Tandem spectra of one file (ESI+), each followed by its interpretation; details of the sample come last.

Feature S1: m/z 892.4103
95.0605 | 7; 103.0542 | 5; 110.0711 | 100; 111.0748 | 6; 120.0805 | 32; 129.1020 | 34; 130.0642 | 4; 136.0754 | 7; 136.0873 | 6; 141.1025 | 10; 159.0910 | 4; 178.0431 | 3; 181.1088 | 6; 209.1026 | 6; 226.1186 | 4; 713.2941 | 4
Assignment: Small ions: 141.1025 C7H13N2O+, 136.0873 C7H10N3+, 136.0754 C8H10NO+, 129.1020 C6H13N2O+, 120.0805 C8H10N+, 110.0711 C5H8N3+, 103.0542 C8H7+, 95.0605 C5H7N2+. The spectrum may be mixed. tR 15.0 min. CE 50.

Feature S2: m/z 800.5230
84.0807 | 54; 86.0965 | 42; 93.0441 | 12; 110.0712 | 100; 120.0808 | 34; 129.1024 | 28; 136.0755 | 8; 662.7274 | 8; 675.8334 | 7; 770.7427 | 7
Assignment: Small ions: 136.0755 C8H10NO+, 129.1024 C6H13N2O+, 120.0808 C8H10N+, 110.0712 C5H8N3+, 86.0965 C5H12N+, 84.0807 C5H10N+. The spectrum may be mixed. tR 15.4 min. CE 50.

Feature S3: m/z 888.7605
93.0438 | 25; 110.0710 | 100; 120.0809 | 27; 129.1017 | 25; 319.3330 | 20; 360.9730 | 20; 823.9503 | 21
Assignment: Small ions: 129.1017 C6H13N2O+, 120.0809 C8H10N+, 110.0710 C5H8N3+. The spectrum may be mixed. tR 15.7 min. CE 50.

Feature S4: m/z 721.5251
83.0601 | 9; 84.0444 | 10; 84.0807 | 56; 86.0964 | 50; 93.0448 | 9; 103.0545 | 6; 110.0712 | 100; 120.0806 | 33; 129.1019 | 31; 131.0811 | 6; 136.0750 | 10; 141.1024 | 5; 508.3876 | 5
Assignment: Small ions: 141.1024 C7H13N2O+, 131.0811 C5H11N2O2+, 129.1019 C6H13N2O+, 120.0806 C8H10N+, 110.0712 C5H8N3+, 103.0545 C8H7+, 93.0448 C5H5N2+, 86.0964 C5H12N+, 84.0807 C5H10N+, 84.0444 C4H6NO+, 83.0601 C4H7N2+. Candidate ion formulas, none certain: C43H69N4O5+ 0.20. The spectrum may be mixed. tR 15.4 min. CE 50.

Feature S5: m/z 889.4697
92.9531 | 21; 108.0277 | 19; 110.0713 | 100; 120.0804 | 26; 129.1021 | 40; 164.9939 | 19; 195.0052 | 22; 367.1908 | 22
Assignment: Small ions: 129.1021 C6H13N2O+, 120.0804 C8H10N+, 110.0713 C5H8N3+. tR 14.7 min. CE 50.

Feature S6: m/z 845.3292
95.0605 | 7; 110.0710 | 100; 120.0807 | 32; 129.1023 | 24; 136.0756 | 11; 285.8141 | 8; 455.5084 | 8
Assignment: Small ions: 136.0756 C8H10NO+, 129.1023 C6H13N2O+, 120.0807 C8H10N+, 110.0710 C5H8N3+, 95.0605 C5H7N2+. tR 15.8 min. CE 50.

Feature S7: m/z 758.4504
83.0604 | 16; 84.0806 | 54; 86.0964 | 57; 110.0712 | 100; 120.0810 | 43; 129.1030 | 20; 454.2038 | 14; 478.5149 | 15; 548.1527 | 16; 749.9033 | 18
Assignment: Small ions: 120.0810 C8H10N+, 110.0712 C5H8N3+, 86.0964 C5H12N+, 84.0806 C5H10N+, 83.0604 C4H7N2+. The spectrum may be mixed. tR 14.9 min. CE 50.

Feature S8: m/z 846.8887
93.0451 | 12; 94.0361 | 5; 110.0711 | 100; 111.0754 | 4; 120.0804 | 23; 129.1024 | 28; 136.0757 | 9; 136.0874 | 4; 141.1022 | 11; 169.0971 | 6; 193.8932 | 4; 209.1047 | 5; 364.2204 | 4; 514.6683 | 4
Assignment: Small ions: 169.0971 C8H13N2O2+, 141.1022 C7H13N2O+, 136.0757 C8H10NO+, 129.1024 C6H13N2O+, 120.0804 C8H10N+, 110.0711 C5H8N3+, 93.0451 C5H5N2+. The spectrum may be mixed. tR 14.9 min. CE 50.

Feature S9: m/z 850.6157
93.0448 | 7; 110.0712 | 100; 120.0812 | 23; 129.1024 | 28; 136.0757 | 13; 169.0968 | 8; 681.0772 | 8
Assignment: Small ions: 169.0968 C8H13N2O2+, 136.0757 C8H10NO+, 129.1024 C6H13N2O+, 110.0712 C5H8N3+, 93.0448 C5H5N2+. tR 14.7 min. CE 50.

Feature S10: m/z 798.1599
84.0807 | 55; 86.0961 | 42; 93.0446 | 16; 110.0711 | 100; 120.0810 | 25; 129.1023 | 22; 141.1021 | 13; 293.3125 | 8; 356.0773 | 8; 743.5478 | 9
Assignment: Small ions: 141.1021 C7H13N2O+, 129.1023 C6H13N2O+, 120.0810 C8H10N+, 110.0711 C5H8N3+, 93.0446 C5H5N2+, 86.0961 C5H12N+, 84.0807 C5H10N+. tR 14.6 min. CE 50.

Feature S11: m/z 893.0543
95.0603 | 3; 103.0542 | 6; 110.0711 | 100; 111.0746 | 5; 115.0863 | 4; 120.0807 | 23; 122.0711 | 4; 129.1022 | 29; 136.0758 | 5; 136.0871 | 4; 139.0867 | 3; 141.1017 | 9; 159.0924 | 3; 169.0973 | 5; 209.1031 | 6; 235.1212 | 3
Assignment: Small ions: 141.1017 C7H13N2O+, 129.1022 C6H13N2O+, 120.0807 C8H10N+, 110.0711 C5H8N3+, 103.0542 C8H7+. The spectrum may be mixed. tR 15.5 min. CE 50.

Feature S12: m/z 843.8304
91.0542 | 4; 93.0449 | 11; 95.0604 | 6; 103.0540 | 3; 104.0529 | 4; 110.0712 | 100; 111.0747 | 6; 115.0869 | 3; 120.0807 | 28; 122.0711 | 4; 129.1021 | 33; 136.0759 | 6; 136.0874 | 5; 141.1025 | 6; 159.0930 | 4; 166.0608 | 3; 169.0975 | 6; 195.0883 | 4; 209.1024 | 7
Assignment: Small ions: 169.0975 C8H13N2O2+, 141.1025 C7H13N2O+, 136.0759 C8H10NO+, 129.1021 C6H13N2O+, 120.0807 C8H10N+, 110.0712 C5H8N3+, 95.0604 C5H7N2+, 93.0449 C5H5N2+. The spectrum may be mixed. tR 15.4 min. CE 50.

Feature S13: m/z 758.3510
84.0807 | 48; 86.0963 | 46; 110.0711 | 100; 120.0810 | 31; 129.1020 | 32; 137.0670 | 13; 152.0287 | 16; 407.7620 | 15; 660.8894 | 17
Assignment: Small ions: 129.1020 C6H13N2O+, 120.0810 C8H10N+, 110.0711 C5H8N3+, 86.0963 C5H12N+, 84.0807 C5H10N+. The spectrum may be mixed. tR 14.8 min. CE 50.

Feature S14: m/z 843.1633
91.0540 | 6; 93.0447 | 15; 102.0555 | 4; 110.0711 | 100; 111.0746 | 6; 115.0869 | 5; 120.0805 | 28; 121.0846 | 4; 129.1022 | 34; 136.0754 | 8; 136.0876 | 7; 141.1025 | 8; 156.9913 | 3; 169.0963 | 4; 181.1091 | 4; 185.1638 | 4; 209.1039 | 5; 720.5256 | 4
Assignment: Small ions: 141.1025 C7H13N2O+, 136.0754 C8H10NO+, 129.1022 C6H13N2O+, 120.0805 C8H10N+, 115.0869 C5H11N2O+, 110.0711 C5H8N3+, 93.0447 C5H5N2+, 91.0540 C7H7+. tR 15.2 min. CE 50.

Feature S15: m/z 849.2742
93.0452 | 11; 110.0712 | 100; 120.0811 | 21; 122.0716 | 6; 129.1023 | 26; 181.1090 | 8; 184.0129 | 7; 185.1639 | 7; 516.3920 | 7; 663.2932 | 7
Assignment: Small ions: 129.1023 C6H13N2O+, 122.0716 C6H8N3+, 120.0811 C8H10N+, 110.0712 C5H8N3+. tR 15.8 min. CE 50.

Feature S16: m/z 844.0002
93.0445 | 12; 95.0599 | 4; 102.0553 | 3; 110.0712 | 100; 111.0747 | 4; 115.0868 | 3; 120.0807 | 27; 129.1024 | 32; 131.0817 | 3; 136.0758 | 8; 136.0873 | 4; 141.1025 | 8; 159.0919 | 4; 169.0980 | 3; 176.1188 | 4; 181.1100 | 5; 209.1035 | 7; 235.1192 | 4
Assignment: Small ions: 141.1025 C7H13N2O+, 136.0758 C8H10NO+, 129.1024 C6H13N2O+, 120.0807 C8H10N+, 110.0712 C5H8N3+, 93.0445 C5H5N2+. The spectrum may be mixed. tR 15.2 min. CE 50.

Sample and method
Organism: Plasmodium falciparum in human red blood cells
MS platform: Thermo Orbitrap Exploris 240
Material: red blood cells
Time: 8 h
Strain: PfD7-GFP
Treatment: vehicle (DMSO)
Health: infected
This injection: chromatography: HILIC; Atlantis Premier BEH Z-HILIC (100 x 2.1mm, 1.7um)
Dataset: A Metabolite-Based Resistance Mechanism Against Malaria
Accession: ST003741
